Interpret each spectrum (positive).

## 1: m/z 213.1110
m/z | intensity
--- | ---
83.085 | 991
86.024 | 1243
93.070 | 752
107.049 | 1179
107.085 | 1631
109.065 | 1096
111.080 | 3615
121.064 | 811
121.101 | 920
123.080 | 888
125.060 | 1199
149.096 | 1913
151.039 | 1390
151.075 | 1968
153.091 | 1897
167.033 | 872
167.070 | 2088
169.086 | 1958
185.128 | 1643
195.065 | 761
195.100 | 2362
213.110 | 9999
Mass differences fit H2O to 195.100, C2H6O to 167.070, C2H4O2 to 153.091, CH2O2 + H2O to 149.096. Low-mass fragments fit 149.096 C10H13O+, 125.060 C7H9O2+, 121.101 C9H13+, 111.080 C7H11O+, 109.065 C7H9O+, 107.085 C8H11+, 107.049 C7H7O+, 93.070 C7H9+, 83.085 C6H11+. Formula: undetermined. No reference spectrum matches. Elutes at 1.2 min.

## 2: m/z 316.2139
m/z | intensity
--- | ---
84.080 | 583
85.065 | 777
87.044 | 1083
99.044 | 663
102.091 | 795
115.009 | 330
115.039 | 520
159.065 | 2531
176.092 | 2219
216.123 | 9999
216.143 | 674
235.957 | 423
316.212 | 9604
Low-mass fragments fit 115.039 C5H7O3+, 102.091 C5H12NO+, 87.044 C4H7O2+, 85.065 C5H9O+, 84.080 C5H10N+. Formula: undetermined. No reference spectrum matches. Elutes at 1.3 min.

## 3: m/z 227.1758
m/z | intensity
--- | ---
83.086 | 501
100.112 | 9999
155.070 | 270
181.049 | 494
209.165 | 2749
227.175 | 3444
Tentatively 1,8-diazacyclotetradecane-2,7-dione, O=C1CCCCC(=O)NCCCCCCN1 (C12H22N2O2, [M+H]+). Elutes at 1.3 min.
Peak formulas, by exact mass: m/z 227.175 C12H23N2O2+ (precursor) | m/z 209.165 C12H21N2O+ | m/z 100.112 C6H14N+ | m/z 83.086 C6H11+
Structure candidates for C12H22N2O2 [M+H]+, most likely first: 0.64 1,8-diazacyclotetradecane-2,7-dione, O=C1CCCCC(=O)NCCCCCCN1 | 0.36 other

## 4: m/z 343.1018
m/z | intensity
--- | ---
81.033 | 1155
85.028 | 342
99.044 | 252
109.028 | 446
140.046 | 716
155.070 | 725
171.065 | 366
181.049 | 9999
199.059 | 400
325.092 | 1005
Tentatively COc1cc(C(=O)OCC2OC(O)C(O)C(O)C2O)cc(OC)c1O or a related isomer (C15H20O10, [M+H-H2O]+). Elutes at 1.5 min.
Peak formulas, by exact mass: m/z 325.092 C15H17O8+ | m/z 181.049 C9H9O4+ | m/z 155.070 C8H11O3+ | m/z 109.028 C6H5O2+ | m/z 81.033 C5H5O+
Structure candidates for C15H20O10 [M+H-H2O]+, most likely first: 0.59 COc1cc(C(=O)OCC2OC(O)C(O)C(O)C2O)cc(OC)c1O | 0.05 Benzoic acid + 1O, 2MeO, O-Hex, COc1cc(C(=O)OC2OC(CO)C(O)C(O)C2O)cc(OC)c1O | 0.36 other

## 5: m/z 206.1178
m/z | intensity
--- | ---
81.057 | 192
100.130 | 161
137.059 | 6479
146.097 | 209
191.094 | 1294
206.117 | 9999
Tentative composition C12H16NO2+. This scan alone may not settle the call. Elutes at 1.3 min.
Peak formulas, by exact mass: m/z 206.117 C12H16NO2+ (precursor) | m/z 191.094 C11H13NO2+• | m/z 137.059 C8H9O2+

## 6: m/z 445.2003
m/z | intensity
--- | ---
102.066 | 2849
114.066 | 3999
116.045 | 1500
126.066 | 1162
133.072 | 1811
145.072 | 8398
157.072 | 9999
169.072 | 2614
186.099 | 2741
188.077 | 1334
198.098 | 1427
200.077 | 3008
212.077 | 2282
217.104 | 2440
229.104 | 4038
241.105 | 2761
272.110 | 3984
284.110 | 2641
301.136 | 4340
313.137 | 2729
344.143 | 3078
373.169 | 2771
Low-mass fragments fit 126.066 C5H8N3O+, 114.066 C4H8N3O+, 102.066 C3H8N3O+. Tentative formulas, best first: C21H29N6O3S+ (score 0.16, explains 100%). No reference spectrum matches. Elutes at 1.2 min.

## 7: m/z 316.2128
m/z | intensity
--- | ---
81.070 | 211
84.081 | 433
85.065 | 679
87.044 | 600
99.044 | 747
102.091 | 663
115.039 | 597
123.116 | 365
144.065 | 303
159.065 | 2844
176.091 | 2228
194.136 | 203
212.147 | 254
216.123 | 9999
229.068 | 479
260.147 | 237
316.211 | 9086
Tentatively COC(=O)CCC(=O)OCCN1C(C)(C)CC(O)CC1(C)C (C16H29NO5, [M+H]+). Elutes at 1.5 min.
Peak formulas, by exact mass: m/z 316.211 C16H30NO5+ (precursor) | m/z 216.123 C10H18NO4+ | m/z 176.091 C7H14NO4+ | m/z 159.065 C7H11O4+ | m/z 115.039 C5H7O3+ | m/z 102.091 C5H12NO+ | m/z 99.044 C5H7O2+ | m/z 87.044 C4H7O2+ | m/z 85.065 C5H9O+ | m/z 84.081 C5H10N+
Structure candidates for C16H29NO5 [M+H]+, most likely first: 0.65 COC(=O)CCC(=O)OCCN1C(C)(C)CC(O)CC1(C)C | 0.06 C=C(CC(=O)OC)OOCCN1C(C)(C)CC(O)CC1(C)C | 0.03 COC(=O)CCC(=O)OCCN1C(C)(C)CCC(O)C1(C)C | 0.26 other

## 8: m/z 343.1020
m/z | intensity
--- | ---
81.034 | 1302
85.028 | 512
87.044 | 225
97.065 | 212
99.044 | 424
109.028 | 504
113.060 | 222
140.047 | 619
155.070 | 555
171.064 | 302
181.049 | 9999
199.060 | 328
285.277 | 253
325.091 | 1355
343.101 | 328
Tentatively COc1cc(C(=O)OCC2OC(O)C(O)C(O)C2O)cc(OC)c1O or a related isomer (C15H20O10, [M+H-H2O]+). Elutes at 1.6 min.
Peak formulas, by exact mass: m/z 343.101 C15H19O9+ (precursor) | m/z 325.091 C15H17O8+ | m/z 181.049 C9H9O4+ | m/z 155.070 C8H11O3+ | m/z 109.028 C6H5O2+ | m/z 99.044 C5H7O2+ | m/z 85.028 C4H5O2+ | m/z 81.034 C5H5O+
Structure candidates for C15H20O10 [M+H-H2O]+, most likely first: 0.59 COc1cc(C(=O)OCC2OC(O)C(O)C(O)C2O)cc(OC)c1O | 0.05 Benzoic acid + 1O, 2MeO, O-Hex, COc1cc(C(=O)OC2OC(CO)C(O)C(O)C2O)cc(OC)c1O | 0.36 other

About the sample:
Source given for the study: Homo sapiens
MS platform: Q Exactive
Preparation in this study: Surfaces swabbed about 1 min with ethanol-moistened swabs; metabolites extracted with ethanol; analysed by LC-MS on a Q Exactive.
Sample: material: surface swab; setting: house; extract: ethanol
Dataset: Homechem LCMS data
Accession: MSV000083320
